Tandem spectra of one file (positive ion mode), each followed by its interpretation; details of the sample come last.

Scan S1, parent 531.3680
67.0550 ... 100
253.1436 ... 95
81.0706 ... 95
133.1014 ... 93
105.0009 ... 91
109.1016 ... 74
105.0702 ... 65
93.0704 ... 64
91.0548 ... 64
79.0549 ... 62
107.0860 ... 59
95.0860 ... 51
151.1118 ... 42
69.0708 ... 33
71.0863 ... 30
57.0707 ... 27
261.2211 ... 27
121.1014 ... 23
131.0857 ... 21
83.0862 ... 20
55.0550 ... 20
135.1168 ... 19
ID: Fragments with one fitting formula: 151.1118 C10H15O+, 135.1168 C10H15+, 133.1014 C10H13+, 131.0857 C10H11+, 121.1014 C9H13+, 109.1016 C8H13+, 107.0860 C8H11+, 105.0702 C8H9+, 95.0860 C7H11+, 93.0704 C7H9+, 91.0548 C7H7+, 83.0862 C6H11+. No formula scored well. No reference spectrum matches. Collision energy 27.5.

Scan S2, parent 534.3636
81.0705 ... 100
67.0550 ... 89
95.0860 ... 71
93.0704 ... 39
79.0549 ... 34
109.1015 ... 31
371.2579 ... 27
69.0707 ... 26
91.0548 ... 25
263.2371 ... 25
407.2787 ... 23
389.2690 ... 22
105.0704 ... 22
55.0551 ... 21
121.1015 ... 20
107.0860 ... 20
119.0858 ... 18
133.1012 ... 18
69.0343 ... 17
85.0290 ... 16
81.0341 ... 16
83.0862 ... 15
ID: Fragments with one fitting formula: 133.1012 C10H13+, 121.1015 C9H13+, 119.0858 C9H11+, 109.1015 C8H13+, 107.0860 C8H11+, 105.0704 C8H9+, 95.0860 C7H11+, 93.0704 C7H9+, 91.0548 C7H7+, 85.0290 C4H5O2+, 83.0862 C6H11+, 81.0341 C5H5O+. No formula scored well. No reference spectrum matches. Collision energy 27.5.

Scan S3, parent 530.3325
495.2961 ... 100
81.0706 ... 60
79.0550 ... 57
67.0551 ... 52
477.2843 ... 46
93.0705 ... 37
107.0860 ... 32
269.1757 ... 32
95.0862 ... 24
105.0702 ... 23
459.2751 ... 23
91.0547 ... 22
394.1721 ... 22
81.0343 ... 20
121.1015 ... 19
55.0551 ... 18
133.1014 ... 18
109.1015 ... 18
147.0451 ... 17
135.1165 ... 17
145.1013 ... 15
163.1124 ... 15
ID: Ion C27H48NO9+, likely [M+NH4]+ of C27H44O9; structure open. Confidence 0.77. Collision energy 27.5.
Assigned peaks: m/z 55.0551 C4H7+ | m/z 67.0551 C5H7+ | m/z 79.0550 C6H7+ | m/z 81.0343 C5H5O+ | m/z 81.0706 C6H9+ | m/z 91.0547 C7H7+ | m/z 93.0705 C7H9+ | m/z 95.0862 C7H11+ | m/z 105.0702 C8H9+ | m/z 107.0860 C8H11+ | m/z 109.1015 C8H13+ | m/z 121.1015 C9H13+ | m/z 133.1014 C10H13+ | m/z 135.1165 C10H15+ | m/z 145.1013 C11H13+ | m/z 147.0451 C9H7O2+ | m/z 163.1124 C11H15O+ | m/z 269.1757 C15H25O4+ | m/z 459.2751 C27H39O6+ loss of H9NO3 | m/z 477.2843 C27H41O7+ loss of 2 H2O + NH3 | m/z 495.2961 C27H43O8+ loss of H2O + NH3

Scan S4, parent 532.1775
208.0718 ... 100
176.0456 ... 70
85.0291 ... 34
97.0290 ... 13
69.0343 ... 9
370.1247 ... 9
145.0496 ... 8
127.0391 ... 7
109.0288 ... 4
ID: Neutral losses: C12H20O10 to 208.0718. Fragments with one fitting formula: 145.0496 C6H9O4+, 127.0391 C6H7O3+, 97.0290 C5H5O2+. No formula scored well. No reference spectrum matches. Collision energy 27.5.

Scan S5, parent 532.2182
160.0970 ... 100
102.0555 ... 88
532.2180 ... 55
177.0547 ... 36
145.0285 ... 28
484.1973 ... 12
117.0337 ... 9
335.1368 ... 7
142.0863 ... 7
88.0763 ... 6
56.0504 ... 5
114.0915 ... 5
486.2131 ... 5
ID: Best ion formula, uncertain: C27H34NO10+. Confidence 0.55. Collision energy 27.5.
Assigned peaks: m/z 56.0504 C3H6N+ | m/z 88.0763 C4H10NO+ | m/z 102.0555 C4H8NO2+ | m/z 114.0915 C6H12NO+ | m/z 117.0337 C8H5O+ | m/z 142.0863 C7H12NO2+ | m/z 145.0285 C9H5O2+ | m/z 160.0970 C7H14NO3+ | m/z 177.0547 C10H9O3+ | m/z 484.1973 C26H30NO8+ loss of CH4O2 | m/z 486.2131 C26H32NO8+ loss of CH2O2 | m/z 532.2180 precursor

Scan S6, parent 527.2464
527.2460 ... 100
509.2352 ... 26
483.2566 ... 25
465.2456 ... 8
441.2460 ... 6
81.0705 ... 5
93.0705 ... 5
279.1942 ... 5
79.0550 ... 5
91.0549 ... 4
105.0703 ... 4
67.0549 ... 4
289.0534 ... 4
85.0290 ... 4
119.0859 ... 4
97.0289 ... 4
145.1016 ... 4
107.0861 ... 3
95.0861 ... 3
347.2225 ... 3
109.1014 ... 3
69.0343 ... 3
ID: Ion C24H40NaO11+, likely [M+Na]+ of C24H40O11; structure open. Confidence 0.82. Collision energy 27.5.
Assigned peaks: m/z 67.0549 C5H7+ | m/z 69.0343 C4H5O+ | m/z 79.0550 C6H7+ | m/z 81.0705 C6H9+ | m/z 85.0290 C4H5O2+ | m/z 91.0549 C7H7+ | m/z 93.0705 C7H9+ | m/z 95.0861 C7H11+ | m/z 97.0289 C5H5O2+ | m/z 105.0703 C8H9+ | m/z 107.0861 C8H11+ | m/z 109.1014 C8H13+ | m/z 119.0859 C9H11+ | m/z 145.1016 C11H13+ | m/z 279.1942 C15H28NaO3+ | m/z 289.0534 C9H14NaO9+ | m/z 347.2225 C21H31O4+ | m/z 441.2460 C21H38NaO8+ loss of C3H2O3 | m/z 465.2456 C23H38NaO8+ loss of CH2O3 | m/z 483.2566 C23H40NaO9+ loss of CO2 | m/z 509.2352 C24H38NaO10+ loss of H2O | m/z 527.2460 precursor

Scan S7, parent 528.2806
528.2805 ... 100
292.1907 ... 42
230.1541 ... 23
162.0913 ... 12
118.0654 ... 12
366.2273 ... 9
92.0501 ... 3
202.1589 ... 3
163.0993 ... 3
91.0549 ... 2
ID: Best ion formula, uncertain: C26H42NO10+. Confidence 0.77. Collision energy 27.5.
Assigned peaks: m/z 91.0549 C7H7+ | m/z 92.0501 C6H6N+ | m/z 118.0654 C8H8N+ | m/z 162.0913 C10H12NO+ | m/z 202.1589 C14H20N+ | m/z 230.1541 C15H20NO+ | m/z 292.1907 C17H26NO3+ | m/z 366.2273 C20H32NO5+ | m/z 528.2805 precursor

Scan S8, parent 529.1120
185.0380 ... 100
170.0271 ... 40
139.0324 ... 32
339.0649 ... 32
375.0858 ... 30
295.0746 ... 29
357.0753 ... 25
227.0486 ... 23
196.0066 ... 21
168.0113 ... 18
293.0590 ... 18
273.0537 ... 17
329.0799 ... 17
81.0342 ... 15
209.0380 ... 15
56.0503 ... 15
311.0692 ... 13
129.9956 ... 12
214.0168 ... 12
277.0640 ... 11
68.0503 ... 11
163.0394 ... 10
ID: Candidate ion formulas, none certain: C21H25N2O12S+ (score 0.18, explains 88%). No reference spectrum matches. Collision energy 27.5.

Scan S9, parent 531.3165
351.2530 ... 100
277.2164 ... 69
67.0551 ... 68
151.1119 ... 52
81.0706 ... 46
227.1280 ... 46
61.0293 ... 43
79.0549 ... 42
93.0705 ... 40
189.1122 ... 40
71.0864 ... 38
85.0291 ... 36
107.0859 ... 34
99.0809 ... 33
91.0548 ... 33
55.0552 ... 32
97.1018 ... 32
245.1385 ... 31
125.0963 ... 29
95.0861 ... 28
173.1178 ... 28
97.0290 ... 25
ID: A weak lead: MGMG 18:3;O, C27H46O10, [M+H]+. Confidence 0.52. Collision energy 27.5.
Assigned peaks: m/z 55.0552 C4H7+ | m/z 61.0293 C2H5O2+ | m/z 67.0551 C5H7+ | m/z 71.0864 C5H11+ | m/z 79.0549 C6H7+ | m/z 81.0706 C6H9+ | m/z 85.0291 C4H5O2+ | m/z 91.0548 C7H7+ | m/z 93.0705 C7H9+ | m/z 95.0861 C7H11+ | m/z 97.0290 C5H5O2+ | m/z 97.1018 C7H13+ | m/z 99.0809 C6H11O+ | m/z 107.0859 C8H11+ | m/z 125.0963 C8H13O+ | m/z 151.1119 C10H15O+ | m/z 173.1178 C9H17O3+ | m/z 189.1122 C9H17O4+ | m/z 227.1280 C12H19O4+ | m/z 245.1385 C12H21O5+ | m/z 277.2164 C18H29O2+ | m/z 351.2530 C21H35O4+

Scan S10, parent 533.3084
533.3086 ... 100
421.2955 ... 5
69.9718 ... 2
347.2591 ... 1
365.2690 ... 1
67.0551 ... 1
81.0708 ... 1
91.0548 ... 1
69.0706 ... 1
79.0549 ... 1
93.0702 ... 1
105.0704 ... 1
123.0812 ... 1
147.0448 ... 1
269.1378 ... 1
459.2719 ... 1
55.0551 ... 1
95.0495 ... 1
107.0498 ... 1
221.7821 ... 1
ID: Best ion formula, uncertain: C28H46NaO8+. Confidence 0.79. Collision energy 27.5.
Assigned peaks: m/z 55.0551 C4H7+ | m/z 67.0551 C5H7+ | m/z 69.0706 C5H9+ | m/z 79.0549 C6H7+ | m/z 81.0708 C6H9+ | m/z 91.0548 C7H7+ | m/z 93.0702 C7H9+ | m/z 95.0495 C6H7O+ | m/z 105.0704 C8H9+ | m/z 107.0498 C7H7O+ | m/z 123.0812 C8H11O+ | m/z 147.0448 C9H7O2+ | m/z 347.2591 C22H35O3+ | m/z 365.2690 C22H37O4+ | m/z 421.2955 C25H41O5+ | m/z 459.2719 C25H40NaO6+ loss of C3H6O2 | m/z 533.3086 precursor

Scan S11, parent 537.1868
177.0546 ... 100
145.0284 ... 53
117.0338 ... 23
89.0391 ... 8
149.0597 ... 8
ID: Best ion formula, uncertain: C28H29N2O9+. Confidence 0.79. Collision energy 27.5.
Assigned peaks: m/z 89.0391 C7H5+ | m/z 117.0338 C8H5O+ | m/z 145.0284 C9H5O2+ | m/z 149.0597 C9H9O2+ | m/z 177.0546 C10H9O3+

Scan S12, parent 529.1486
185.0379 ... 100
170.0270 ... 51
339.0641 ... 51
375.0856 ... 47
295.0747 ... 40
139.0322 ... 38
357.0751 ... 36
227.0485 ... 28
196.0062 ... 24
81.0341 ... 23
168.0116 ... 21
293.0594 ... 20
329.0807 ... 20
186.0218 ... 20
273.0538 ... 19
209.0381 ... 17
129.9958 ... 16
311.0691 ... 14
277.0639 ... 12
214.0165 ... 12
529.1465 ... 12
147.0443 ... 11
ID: Fragments with one fitting formula: 81.0341 C5H5O+. No formula scored well. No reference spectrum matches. Collision energy 27.5.

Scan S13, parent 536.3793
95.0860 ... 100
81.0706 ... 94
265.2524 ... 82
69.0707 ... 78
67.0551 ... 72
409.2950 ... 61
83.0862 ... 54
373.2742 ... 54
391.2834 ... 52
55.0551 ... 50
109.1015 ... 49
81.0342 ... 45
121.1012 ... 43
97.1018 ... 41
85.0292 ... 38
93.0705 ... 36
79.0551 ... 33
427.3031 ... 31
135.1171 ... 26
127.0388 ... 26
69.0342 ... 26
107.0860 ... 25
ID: Fragments with one fitting formula: 135.1171 C10H15+, 127.0388 C6H7O3+, 121.1012 C9H13+, 109.1015 C8H13+, 107.0860 C8H11+, 97.1018 C7H13+, 95.0860 C7H11+, 93.0705 C7H9+. No formula scored well. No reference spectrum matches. Collision energy 27.5.

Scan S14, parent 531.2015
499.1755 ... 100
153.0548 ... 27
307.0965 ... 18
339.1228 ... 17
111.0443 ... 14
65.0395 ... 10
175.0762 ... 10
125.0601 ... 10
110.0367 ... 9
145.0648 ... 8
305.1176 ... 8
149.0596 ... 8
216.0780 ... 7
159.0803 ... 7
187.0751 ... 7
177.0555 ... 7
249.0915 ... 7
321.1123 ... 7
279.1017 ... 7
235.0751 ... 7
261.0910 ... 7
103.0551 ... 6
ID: Neutral losses: CH4O to 499.1755. Fragments with one fitting formula: 159.0803 C11H11O+, 153.0548 C8H9O3+, 145.0648 C10H9O+, 125.0601 C7H9O2+, 111.0443 C6H7O2+. No formula scored well. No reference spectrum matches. Collision energy 27.5.

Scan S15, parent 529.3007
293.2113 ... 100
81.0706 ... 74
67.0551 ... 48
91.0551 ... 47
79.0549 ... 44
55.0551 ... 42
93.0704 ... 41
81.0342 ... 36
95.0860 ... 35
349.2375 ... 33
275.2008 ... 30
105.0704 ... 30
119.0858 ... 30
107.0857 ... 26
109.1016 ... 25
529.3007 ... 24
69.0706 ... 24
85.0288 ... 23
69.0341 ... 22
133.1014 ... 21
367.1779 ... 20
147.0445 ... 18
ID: Best ion formula, uncertain: C27H45O10+. Confidence 0.63. Collision energy 27.5.
Assigned peaks: m/z 55.0551 C4H7+ | m/z 67.0551 C5H7+ | m/z 69.0341 C4H5O+ | m/z 69.0706 C5H9+ | m/z 79.0549 C6H7+ | m/z 81.0342 C5H5O+ | m/z 81.0706 C6H9+ | m/z 85.0288 C4H5O2+ | m/z 91.0551 C7H7+ | m/z 93.0704 C7H9+ | m/z 95.0860 C7H11+ | m/z 105.0704 C8H9+ | m/z 107.0857 C8H11+ | m/z 109.1016 C8H13+ | m/z 119.0858 C9H11+ | m/z 133.1014 C10H13+ | m/z 147.0445 C9H7O2+ | m/z 275.2008 C18H27O2+ | m/z 293.2113 C18H29O3+ | m/z 349.2375 C21H33O4+ | m/z 529.3007 precursor

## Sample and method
Source given for the study: Artocarpus heterophyllus
MS platform: Q Exactive
Title: Reference metabolome of Artocarpus heterophyllus, several tissues, redundant spectra removed
